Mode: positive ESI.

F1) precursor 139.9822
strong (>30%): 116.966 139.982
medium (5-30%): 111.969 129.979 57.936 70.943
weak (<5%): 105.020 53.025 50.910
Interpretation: Reads as inorganic or metal-containing ion. Estimated probability 0.65. tR 6.6 min.

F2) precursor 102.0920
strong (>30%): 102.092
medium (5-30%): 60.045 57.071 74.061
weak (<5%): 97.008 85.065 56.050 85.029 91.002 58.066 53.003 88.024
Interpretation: Losses from the precursor: NH3 to 85.065, C2H4 to 74.061, C3H6 to 60.045, CH3NO to 57.071. Fragments with one fitting formula: 85.065 C5H9O+. No formula scored well. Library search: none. tR 6.6 min.

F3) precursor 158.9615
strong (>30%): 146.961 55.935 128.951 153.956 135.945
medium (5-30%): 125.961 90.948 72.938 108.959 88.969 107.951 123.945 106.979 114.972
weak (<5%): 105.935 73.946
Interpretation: Reads as inorganic or metal-containing ion. Estimated probability 0.80. tR 6.7 min.

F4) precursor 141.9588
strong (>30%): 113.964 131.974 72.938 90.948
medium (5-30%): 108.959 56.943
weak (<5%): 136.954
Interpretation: Reads as inorganic or metal-containing ion. Estimated probability 0.80. tR 6.7 min.

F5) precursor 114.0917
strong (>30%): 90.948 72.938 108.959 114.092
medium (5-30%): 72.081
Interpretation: Best ion formula, uncertain: C6H12NO+. Much of the strong signal is not assigned to this ion. tR 6.7 min.

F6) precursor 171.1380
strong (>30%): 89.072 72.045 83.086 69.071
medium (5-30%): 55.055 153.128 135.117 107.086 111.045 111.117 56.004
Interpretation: C10H19O2+; most likely C10H18O2 as [M+H]+. No structure assigned. tR 6.7 min.

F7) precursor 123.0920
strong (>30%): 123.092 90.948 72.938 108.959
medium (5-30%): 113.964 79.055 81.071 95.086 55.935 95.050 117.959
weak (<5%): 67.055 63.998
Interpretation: Best ion formula, uncertain: C7H11N2+. This spectrum alone may not be enough to confirm it. Much of the strong signal is not assigned to this ion. tR 6.8 min.

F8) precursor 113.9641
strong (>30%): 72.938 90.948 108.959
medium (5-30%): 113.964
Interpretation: Reads as iron adduct ion (FeC2H4NO+). Estimated probability 0.97. tR 6.8 min.

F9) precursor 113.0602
strong (>30%): 71.930 57.034 [C3H5O+ (C3H4O lost)] 113.060 [C6H9O2+ precursor] 95.050 [C6H7O+ (H2O lost)] 85.066 [C5H9O+ (CO lost)] 67.055 [C5H7+ (CH2O2 lost)] 71.941 71.050 [C4H7O+ (C2H2O lost)]
medium (5-30%): 96.082 70.030 96.009 72.938 60.045 69.034 [C4H5O+ (C2H4O lost)] 95.086 107.951 90.948 89.952 70.066 108.959 57.071 [C4H9+ (C2O2 lost)] 75.935
Interpretation: Best ion formula, uncertain: C6H9O2+. A better scan would help confirm this. Estimated probability 0.90. tR 6.8 min.

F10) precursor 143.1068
strong (>30%): 97.102 [C7H13+ (CH2O2 lost)] 55.055 [C4H7+ (C4H8O2 lost)] 83.086 [C6H11+ (C2H4O2 lost)] 125.097 [C8H13O+ (H2O lost)]
medium (5-30%): 120.024 137.971 55.935 81.071 [C6H9+ (C2H6O2 lost)] 107.085 [C8H11+ (2 H2O lost)] 90.948 79.055 [C6H7+ (C2H8O2 lost)] 128.951 69.070 [C5H9+ (C3H6O2 lost)] 97.008 72.938 83.050 [C5H7O+ (C3H8O lost)]
Interpretation: Tentatively gamma-Octanolactone, CCCCC1CCC(=O)O1 (C8H14O2, [M+H]+). Likely class: Lactones. Estimated probability 0.50. tR 7.0 min.
Ranked candidates for C8H14O2 [M+H]+: gamma-Octanolactone, CCCCC1CCC(=O)O1 (50%); CCCC1CCCC(=O)O1 (17%); something else (33%)

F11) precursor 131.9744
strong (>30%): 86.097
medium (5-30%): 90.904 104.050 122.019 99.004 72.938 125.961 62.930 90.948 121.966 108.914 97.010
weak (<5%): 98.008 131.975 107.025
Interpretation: No formula scored well. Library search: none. tR 7.0 min.

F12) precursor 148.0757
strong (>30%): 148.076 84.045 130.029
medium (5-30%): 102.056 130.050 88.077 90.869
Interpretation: The ion is C9H10NO+. tR 7.0 min.

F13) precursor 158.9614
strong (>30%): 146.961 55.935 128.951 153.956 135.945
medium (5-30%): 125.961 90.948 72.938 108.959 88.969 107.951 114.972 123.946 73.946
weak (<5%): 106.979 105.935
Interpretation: Reads as inorganic or metal-containing ion. Estimated probability 0.80. tR 7.0 min.

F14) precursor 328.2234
strong (>30%): 283.175 89.060 86.097 [C5H12N+] 133.086 116.071 [C5H10NO2+]
medium (5-30%): 185.165 [C10H21N2O+ (C6H9NO3 lost)] 72.082 [C4H10N+] 70.066 [C4H8N+] 213.160 177.112 57.071 [C4H9+]
weak (<5%): 88.008 88.083
Interpretation: Best ion formula, uncertain: C16H30N3O4+. Estimated probability 0.70. tR 7.0 min.
Ranked candidates for C16H29N3O4 [M+H]+: Leu-Val-Pro, CC(C)CC(N)C(=O)NC(C(=O)N1CCCC1C(=O)O)C(C)C (6%); Ile-Val-Pro, CCC(C)C(N)C(=O)NC(C(=O)N1CCCC1C(=O)O)C(C)C (5%); something else (89%)

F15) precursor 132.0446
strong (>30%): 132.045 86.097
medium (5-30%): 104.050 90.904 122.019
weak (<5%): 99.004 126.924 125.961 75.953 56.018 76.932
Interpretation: Losses from the precursor: CO to 104.050. Fragments with one fitting formula: 104.050 C7H6N+. No formula scored well. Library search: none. tR 7.0 min.

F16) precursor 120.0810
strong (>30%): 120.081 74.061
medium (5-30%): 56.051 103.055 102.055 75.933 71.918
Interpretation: The ion is C8H10N+. A better scan would help confirm this. tR 7.0 min.

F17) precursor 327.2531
strong (>30%): 57.071 [C4H9+] 327.254 [C19H35O4+ precursor] 127.112 [C8H15O+]
medium (5-30%): 67.055 [C5H7+] 170.894 293.879 85.921 59.967
Interpretation: Best ion formula, uncertain: C19H35O4+. tR 7.1 min.

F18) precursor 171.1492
strong (>30%): 171.149 [C9H19N2O+ precursor] 89.072 [C3H9N2O+ (C6H10 lost)] 72.045 [C3H6NO+ (C6H13N lost)]
medium (5-30%): 69.071 [C5H9+ (C4H10N2O lost)] 83.086 [C6H11+ (C3H8N2O lost)] 135.117 153.127 112.122
Interpretation: Tentatively 3-Cyclohexyl-1,1-dimethylurea, CN(C)C(=O)NC1CCCCC1 (C9H18N2O, [M+H]+). Estimated probability 0.60. tR 7.1 min.
Ranked candidates for C9H18N2O [M+H]+: 3-Cyclohexyl-1,1-dimethylurea, CN(C)C(=O)NC1CCCCC1 (60%); something else (40%)

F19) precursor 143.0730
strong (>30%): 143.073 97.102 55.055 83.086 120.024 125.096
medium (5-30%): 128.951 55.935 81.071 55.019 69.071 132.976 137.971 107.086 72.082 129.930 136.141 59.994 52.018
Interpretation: Fragments with one fitting formula: 69.071 C5H9+. No formula scored well. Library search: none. tR 7.1 min.

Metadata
MS platform: Q Exactive
Sample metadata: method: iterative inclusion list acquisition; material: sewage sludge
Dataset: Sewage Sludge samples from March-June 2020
Keywords: sludge, wastewater, pharmaceuticals, COVID-19
